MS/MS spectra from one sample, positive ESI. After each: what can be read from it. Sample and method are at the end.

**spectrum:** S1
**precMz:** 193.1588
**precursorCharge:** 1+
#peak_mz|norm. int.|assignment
193.1588|1.00|C13H21O+ (precursor)
175.1486|0.83|C13H19+ (H2O lost)
169.9905|0.44|
147.1171|0.18|C11H15+ (C2H6O lost)
146.9737|0.61|
135.0441|0.89|
133.1010|0.47|C10H13+ (C3H8O lost)
129.9793|0.24|
119.0855|0.30|C9H11+ (C4H10O lost)
111.9685|0.42|
109.1011|0.23|C8H13+ (C5H8O lost)
105.0699|0.30|C8H9+ (C5H12O lost)
95.0856|0.44|C7H11+ (C6H10O lost)
95.0492|0.20|C6H7O+ (C7H14 lost)
93.0702|0.29|C7H9+
91.0542|0.29|C7H7+
83.0858|0.17|C6H11+
81.0702|0.37|C6H9+
81.0337|0.44|C5H5O+
70.9423|0.19|
67.0546|0.26|C5H7+
58.0656|0.27|
ID: Best ion formula, uncertain: C13H21O+. tR 6.2 min.

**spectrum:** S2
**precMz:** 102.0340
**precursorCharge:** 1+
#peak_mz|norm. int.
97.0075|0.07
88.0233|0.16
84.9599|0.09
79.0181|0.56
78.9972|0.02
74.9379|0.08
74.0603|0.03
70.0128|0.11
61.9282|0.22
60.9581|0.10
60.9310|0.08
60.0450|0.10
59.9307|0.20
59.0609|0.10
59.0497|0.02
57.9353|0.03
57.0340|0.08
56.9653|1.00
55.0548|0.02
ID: No confident match or formula. tR 6.3 min.

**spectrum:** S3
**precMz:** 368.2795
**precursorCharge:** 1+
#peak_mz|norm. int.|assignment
368.2816|0.86|C21H38NO4+ (precursor)
350.2752|0.26|
349.2750|0.32|
308.2575|1.00|
277.2163|0.25|C18H29O2+ (C3H9NO2 lost)
226.1808|0.31|C13H24NO2+
212.1646|0.70|C12H22NO2+
179.1429|0.15|C12H19O+
177.1274|0.73|C12H17O+
168.1387|0.14|C10H18NO+
163.1117|0.83|C11H15O+
140.1437|0.33|C9H18N+
126.1281|0.53|C8H16N+
121.1008|0.23|C9H13+
109.1012|0.30|C8H13+
107.0858|0.32|C8H11+
99.0805|0.24|C6H11O+
95.0857|0.15|C7H11+
93.0700|0.27|C7H9+
81.0701|0.38|C6H9+
71.0859|0.25|C5H11+
67.0546|0.41|C5H7+
ID: Ion formula C21H38NO4+; adduct and structure open. tR 6.4 min.

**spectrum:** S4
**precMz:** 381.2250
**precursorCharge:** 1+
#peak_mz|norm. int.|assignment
381.2242|0.09|C19H34NaO6+ (precursor)
363.2158|0.03|
339.1783|0.03|
263.1256|0.64|C13H20NaO4+
238.1131|0.04|
237.1100|1.00|C11H18NaO4+
210.1191|0.03|
209.1150|0.62|C10H18NaO3+
177.0888|0.04|C9H14NaO2+
121.0267|0.03|
91.9844|0.02|
ID: Best ion formula, uncertain: C19H34NaO6+. Another ion of the same compound would help confirm this. tR 6.4 min.

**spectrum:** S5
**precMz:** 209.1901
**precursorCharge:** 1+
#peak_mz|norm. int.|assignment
209.1904|0.25|C14H25O+ (precursor)
191.1799|0.12|C14H23+ (H2O lost)
185.9973|0.09|
167.9871|0.07|
149.1323|0.10|C11H17+ (C3H8O lost)
135.9702|0.25|
135.1168|0.21|C10H15+ (C4H10O lost)
121.1013|0.22|C9H13+ (C5H12O lost)
117.9596|1.00|
111.0808|0.05|C7H11O+ (C7H14 lost)
109.1014|0.15|C8H13+
107.0858|0.10|C8H11+
97.1014|0.05|C7H13+
97.0654|0.07|C6H9O+
95.0856|0.22|C7H11+
93.0701|0.14|C7H9+
83.0855|0.10|C6H11+
81.0701|0.20|C6H9+
79.0547|0.06|C6H7+
69.0703|0.20|C5H9+
67.0547|0.15|C5H7+
55.0549|0.07|C4H7+
ID: Ion formula C14H25O+; adduct and structure open. tR 6.4 min.

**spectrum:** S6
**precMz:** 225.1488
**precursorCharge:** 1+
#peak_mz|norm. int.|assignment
203.0212|0.54|
193.1224|0.56|C12H17O2+ (CH4O lost)
185.0111|0.54|
175.1120|0.20|C12H15O+ (CH6O2 lost)
157.1014|0.12|C12H13+ (CH8O3 lost)
147.1167|0.24|C11H15+ (C2H6O3 lost)
131.0858|0.13|C10H11+ (C3H10O3 lost)
131.0003|0.29|
119.0858|0.24|C9H11+
111.0805|0.19|C7H11O+
105.0699|0.15|C8H9+
95.0857|0.38|C7H11+
95.0492|0.38|C6H7O+
93.0700|0.19|C7H9+
91.0541|0.21|C7H7+
83.0857|0.36|C6H11+
83.0494|0.23|C5H7O+
81.0701|0.37|C6H9+
81.0338|1.00|C5H5O+
79.0545|0.21|C6H7+
69.0703|0.14|C5H9+
67.0547|0.23|C5H7+
ID: Ion C13H21O3+, likely [M+H]+ of C13H20O3; structure open. Likely class: Fatty Acyls. tR 6.5 min.
Structure candidates for C13H20O3 [M+H]+, most likely first: methyl 8-(furan-2-yl)octanoate, COC(=O)CCCCCCCc1ccco1: 0.36; Methyl jasmonate, CCC=CCC1C(=O)CCC1CC(=O)OC: 0.03; other: 0.61

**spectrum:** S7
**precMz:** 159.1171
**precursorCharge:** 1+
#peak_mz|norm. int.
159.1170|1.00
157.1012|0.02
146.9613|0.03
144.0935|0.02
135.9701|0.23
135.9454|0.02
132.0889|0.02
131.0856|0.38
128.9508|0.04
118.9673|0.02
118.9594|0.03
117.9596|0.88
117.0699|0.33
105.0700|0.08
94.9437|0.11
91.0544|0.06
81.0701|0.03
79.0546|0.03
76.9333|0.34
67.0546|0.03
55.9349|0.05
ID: Ion formula C12H15+; adduct and structure open. tR 6.5 min.

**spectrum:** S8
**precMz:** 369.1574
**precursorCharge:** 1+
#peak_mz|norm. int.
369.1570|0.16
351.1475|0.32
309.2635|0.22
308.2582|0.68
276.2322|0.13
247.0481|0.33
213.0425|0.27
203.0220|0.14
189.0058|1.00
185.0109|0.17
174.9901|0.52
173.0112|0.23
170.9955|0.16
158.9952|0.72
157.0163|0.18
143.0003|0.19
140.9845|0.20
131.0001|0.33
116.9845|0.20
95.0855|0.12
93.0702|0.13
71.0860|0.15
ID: Mass differences fit H2O to 351.1475. Small ions: 95.0855 C7H11+, 93.0702 C7H9+, 71.0860 C5H11+. tR 6.5 min.

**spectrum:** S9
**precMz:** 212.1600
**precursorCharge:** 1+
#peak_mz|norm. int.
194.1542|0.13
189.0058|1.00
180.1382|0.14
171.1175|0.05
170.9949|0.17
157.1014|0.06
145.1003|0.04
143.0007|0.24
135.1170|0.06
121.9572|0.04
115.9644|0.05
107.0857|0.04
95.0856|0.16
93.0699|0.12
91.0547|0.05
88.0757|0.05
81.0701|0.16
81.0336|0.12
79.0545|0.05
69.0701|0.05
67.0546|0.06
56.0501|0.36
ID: No annotation. tR 6.5 min.

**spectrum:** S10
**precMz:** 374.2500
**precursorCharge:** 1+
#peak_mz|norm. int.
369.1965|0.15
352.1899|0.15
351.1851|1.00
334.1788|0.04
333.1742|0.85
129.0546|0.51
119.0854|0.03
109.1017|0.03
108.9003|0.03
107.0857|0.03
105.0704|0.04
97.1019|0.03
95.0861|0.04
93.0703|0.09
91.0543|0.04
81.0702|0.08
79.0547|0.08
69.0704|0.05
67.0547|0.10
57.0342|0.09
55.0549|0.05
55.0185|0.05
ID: Small ions: 129.0546 C6H9O3+, 93.0703 C7H9+, 81.0702 C6H9+, 79.0547 C6H7+, 69.0704 C5H9+, 67.0547 C5H7+. tR 6.5 min.

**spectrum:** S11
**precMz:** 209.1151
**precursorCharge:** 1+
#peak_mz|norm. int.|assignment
209.1152|0.30|C10H18NaO3+ (precursor)
191.1437|0.11|
185.9976|0.10|
173.1325|0.19|
149.1326|0.29|
147.1168|0.11|
135.9701|0.27|
135.1169|0.08|C10H15+ (H3NaO3 lost)
131.0857|0.21|C10H11+ (H7NaO3 lost)
121.1013|0.09|C9H13+ (CH5NaO3 lost)
117.9596|1.00|
109.1013|0.20|C8H13+
107.0855|0.26|C8H11+
105.0701|0.06|C8H9+
95.0856|0.87|C7H11+
93.0700|0.24|C7H9+
91.0543|0.06|C7H7+
83.0493|0.06|C5H7O+
81.0701|0.99|C6H9+
79.0544|0.13|C6H7+
69.0704|0.07|C5H9+
67.0546|0.79|C5H7+
ID: Ion C10H18NaO3+, likely [M+Na]+ of C10H18O3; structure open. Another ion of the same compound would help confirm this. tR 6.5 min.

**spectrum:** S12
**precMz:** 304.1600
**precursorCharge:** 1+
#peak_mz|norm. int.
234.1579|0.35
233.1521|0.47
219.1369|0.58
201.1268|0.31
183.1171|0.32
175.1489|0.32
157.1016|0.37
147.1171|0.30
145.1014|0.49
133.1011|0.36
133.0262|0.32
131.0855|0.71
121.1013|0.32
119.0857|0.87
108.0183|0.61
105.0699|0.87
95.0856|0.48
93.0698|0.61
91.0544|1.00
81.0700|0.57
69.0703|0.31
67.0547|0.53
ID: Small ions: 95.0856 C7H11+, 93.0698 C7H9+, 91.0544 C7H7+, 81.0700 C6H9+, 69.0703 C5H9+, 67.0547 C5H7+. Often a marker: 91.0544 (benzyl or tropylium); isomers are possible. tR 6.6 min.

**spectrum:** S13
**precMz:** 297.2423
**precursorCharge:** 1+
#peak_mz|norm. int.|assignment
297.2430|0.68|C18H33O3+ (precursor)
279.2329|0.44|C18H31O2+ (H2O lost)
233.9004|0.63|
174.9903|0.29|
173.0105|0.20|
165.1279|0.19|C11H17O+
147.1172|0.42|C11H15+
135.1170|0.26|C10H15+
123.1172|0.20|C9H15+
121.1012|0.32|C9H13+
109.1013|0.33|C8H13+
107.0858|0.18|C8H11+
99.0805|1.00|C6H11O+
97.1013|0.18|C7H13+
95.0857|0.51|C7H11+
93.0699|0.28|C7H9+
83.0857|0.33|C6H11+
81.0701|0.69|C6H9+
71.0859|1.00|C5H11+
69.0702|0.42|C5H9+
67.0547|0.44|C5H7+
55.0548|0.28|C4H7+
ID: Tentatively the lipid FA 18:2;O (C18H32O3, [M+H]+). tR 6.7 min.

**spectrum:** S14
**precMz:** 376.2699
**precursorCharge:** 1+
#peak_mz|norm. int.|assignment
353.2022|0.52|
335.1897|0.34|
167.1069|0.30|C10H15O2+
149.0966|0.34|C10H13O+
139.1120|0.16|C9H15O+
133.1017|0.14|C10H13+
121.1014|0.38|C9H13+
119.0854|0.15|C9H11+
109.1014|0.70|C8H13+
95.0857|0.48|C7H11+
93.0702|0.59|C7H9+
91.0542|0.29|C7H7+
85.0287|0.45|C4H5O2+
83.0857|0.13|C6H11+
81.0702|0.42|C6H9+
79.0545|0.38|C6H7+
71.0859|0.17|C5H11+
71.0496|0.13|C4H7O+
69.0704|0.31|C5H9+
67.0546|0.80|C5H7+
57.0341|0.40|C3H5O+
55.0548|1.00|C4H7+
ID: Ion C19H38NO6+, likely [M+NH4]+ of C19H34O6; structure open. tR 6.8 min.

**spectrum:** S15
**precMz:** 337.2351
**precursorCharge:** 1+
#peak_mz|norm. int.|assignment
337.2345|0.55|C18H34NaO4+ (precursor)
320.2576|0.09|
310.2736|0.09|
296.2585|0.37|
278.2490|0.08|
261.2211|0.13|C18H29O+ (H5NaO3 lost)
221.1156|0.11|C11H18NaO3+
177.1252|1.00|C10H18NaO+
147.1161|0.13|C11H15+
139.1117|0.13|C9H15O+
135.1164|0.10|C10H15+
133.1008|0.09|C10H13+
128.1442|0.09|
121.1012|0.25|C9H13+
109.1015|0.43|C8H13+
97.1011|0.11|C7H13+
95.0856|0.61|C7H11+
81.0702|0.52|C6H9+
79.0544|0.09|C6H7+
69.0702|0.27|C5H9+
67.0547|0.15|C5H7+
57.0340|0.08|C3H5O+
ID: Best ion formula, uncertain: C18H34NaO4+. tR 6.8 min.

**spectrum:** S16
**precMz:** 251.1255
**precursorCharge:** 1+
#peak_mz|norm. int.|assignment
251.1255|1.00|C12H20NaO4+ (precursor)
247.0862|0.04|
229.0756|0.28|
155.1432|0.04|C10H19O+ (C2HNaO3 lost)
135.1169|0.05|C10H15+
123.1168|0.07|C9H15+
121.1011|0.07|C9H13+
110.1049|0.03|
109.1014|0.20|C8H13+
95.0856|0.31|C7H11+
95.0491|0.04|C6H7O+
93.0697|0.04|C7H9+
85.1013|0.03|C6H13+
83.0860|0.04|C6H11+
81.0703|0.25|C6H9+
79.0543|0.03|C6H7+
71.0860|0.04|C5H11+
69.0704|0.05|C5H9+
67.0547|0.23|C5H7+
64.9283|0.03|
57.0703|0.05|C4H9+
ID: Ion C12H20NaO4+, likely [M+Na]+ of C12H20O4; structure open. Likely class: Fatty Acyls. tR 6.8 min.

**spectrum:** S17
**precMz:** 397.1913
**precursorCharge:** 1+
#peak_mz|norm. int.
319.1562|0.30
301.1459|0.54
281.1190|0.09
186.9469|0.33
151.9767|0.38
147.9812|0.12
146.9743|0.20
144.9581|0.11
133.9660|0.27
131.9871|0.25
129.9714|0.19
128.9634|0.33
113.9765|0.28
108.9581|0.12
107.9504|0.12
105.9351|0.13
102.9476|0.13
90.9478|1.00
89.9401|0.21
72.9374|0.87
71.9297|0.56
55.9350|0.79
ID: Likely iron adduct ion: FeC16H38N2O3Cl+. tR 6.9 min.

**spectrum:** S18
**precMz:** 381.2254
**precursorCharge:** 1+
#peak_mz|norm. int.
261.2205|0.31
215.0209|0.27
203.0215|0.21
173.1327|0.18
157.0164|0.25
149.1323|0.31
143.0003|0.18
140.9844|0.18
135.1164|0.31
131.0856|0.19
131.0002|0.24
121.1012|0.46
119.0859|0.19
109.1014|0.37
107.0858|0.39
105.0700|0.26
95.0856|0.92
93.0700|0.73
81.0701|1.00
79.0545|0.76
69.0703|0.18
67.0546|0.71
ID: Small ions: 173.1327 C13H17+, 149.1323 C11H17+, 135.1164 C10H15+, 131.0856 C10H11+, 121.1012 C9H13+, 119.0859 C9H11+, 109.1014 C8H13+, 107.0858 C8H11+, 105.0700 C8H9+, 95.0856 C7H11+, 93.0700 C7H9+, 81.0701 C6H9+, 79.0545 C6H7+, 69.0703 C5H9+, 67.0546 C5H7+. tR 6.9 min.

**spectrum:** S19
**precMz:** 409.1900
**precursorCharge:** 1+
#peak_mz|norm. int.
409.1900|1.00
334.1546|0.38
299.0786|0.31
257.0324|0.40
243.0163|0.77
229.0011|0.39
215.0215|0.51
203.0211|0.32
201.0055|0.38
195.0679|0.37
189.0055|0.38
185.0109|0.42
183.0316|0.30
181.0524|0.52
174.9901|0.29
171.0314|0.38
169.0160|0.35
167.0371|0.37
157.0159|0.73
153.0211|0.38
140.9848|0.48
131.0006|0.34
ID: Likely metal adduct ion. tR 6.9 min.

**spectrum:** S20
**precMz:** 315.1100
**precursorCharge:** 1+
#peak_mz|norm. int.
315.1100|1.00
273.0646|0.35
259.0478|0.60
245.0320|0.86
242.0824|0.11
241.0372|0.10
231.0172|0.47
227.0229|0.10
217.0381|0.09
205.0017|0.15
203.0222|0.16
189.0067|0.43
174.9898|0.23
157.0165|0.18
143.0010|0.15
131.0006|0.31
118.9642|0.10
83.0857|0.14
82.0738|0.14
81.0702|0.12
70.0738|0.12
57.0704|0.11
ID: Mass differences fit C4H8 to 259.0478. Small ions: 83.0857 C6H11+, 81.0702 C6H9+, 57.0704 C4H9+. tR 7.1 min.

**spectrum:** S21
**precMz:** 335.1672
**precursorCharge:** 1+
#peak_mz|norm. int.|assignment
335.1671|1.00|C19H27O3S+ (precursor)
333.1512|0.29|
331.1372|0.09|
303.2320|0.08|
283.1139|0.03|
255.0677|0.04|
237.0579|0.07|C12H13O3S+ (C7H14 lost)
179.1432|0.20|C12H19O+
151.1122|0.09|C10H15O+
147.1163|0.03|C11H15+
135.1177|0.03|C10H15+
123.0804|0.10|C8H11O+
119.0855|0.03|C9H11+
109.1013|0.08|C8H13+
107.0856|0.03|C8H11+
95.0857|0.11|C7H11+
93.0700|0.04|C7H9+
90.9479|0.04|
81.0700|0.10|C6H9+
72.9374|0.04|
69.0702|0.04|C5H9+
67.0547|0.04|C5H7+
ID: Best ion formula, uncertain: C19H27O3S+. tR 7.4 min.

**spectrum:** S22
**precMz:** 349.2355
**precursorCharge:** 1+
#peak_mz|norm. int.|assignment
349.2353|1.00|C19H34NaO4+ (precursor)
308.2581|0.15|
291.2313|0.03|C19H31O2+ (H3NaO2 lost)
276.2324|0.02|
261.1465|0.03|C14H22NaO3+ (C5H12O lost)
259.2050|0.02|C18H27O+ (CH7NaO3 lost)
249.1462|0.06|C13H22NaO3+
236.1648|0.02|
212.1642|0.01|
209.1149|0.02|C10H18NaO3+
163.1116|0.02|C11H15O+
149.1325|0.01|C11H17+
135.1170|0.02|C10H15+
121.1010|0.02|C9H13+
119.0856|0.01|C9H11+
109.1012|0.01|C8H13+
107.0857|0.02|C8H11+
95.0856|0.03|C7H11+
93.0700|0.04|C7H9+
81.0701|0.03|C6H9+
79.0543|0.01|C6H7+
67.0546|0.01|C5H7+
ID: Best ion formula, uncertain: C19H34NaO4+. Another ion of the same compound would help confirm this. tR 7.4 min.

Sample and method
Organism: Mus musculus
MS platform: Q Exactive
Preparation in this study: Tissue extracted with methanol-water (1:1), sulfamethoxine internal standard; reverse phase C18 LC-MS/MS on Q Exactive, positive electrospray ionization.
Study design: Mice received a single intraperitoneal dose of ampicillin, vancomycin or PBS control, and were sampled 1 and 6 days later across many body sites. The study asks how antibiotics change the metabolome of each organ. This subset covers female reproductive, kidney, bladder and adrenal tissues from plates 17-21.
This injection: sex: female; extract: methanol-water (1:1); method: C18 reverse phase, positive ESI, Q Exactive; material: uterus
Title: ABX 3D Mouse Plates 17-21
Keywords: Antibiotics, mouse models
Accession: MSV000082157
